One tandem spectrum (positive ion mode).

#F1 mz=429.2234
strong (>30%): 429.2249 [C23H34NaO6+ precursor]
medium (5-30%): 169.0263 [C9H6NaO2+] 243.0914
weak (<5%): 113.0000 175.0391 [C10H7O3+] 184.7850 251.0945 269.1060 365.2028 387.4092 410.2380
What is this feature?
Best ion formula, uncertain: C23H34NaO6+. This scan alone may not settle the call. Confidence 0.62. Elutes at 334 s.

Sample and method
Source: Mus musculus
Acquired on: Q Exactive
Preparation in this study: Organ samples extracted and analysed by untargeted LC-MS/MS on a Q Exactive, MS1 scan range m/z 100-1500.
This injection: material: heart; sex: female
Study: ABX 3D Mouse Plates 22-28
Accession: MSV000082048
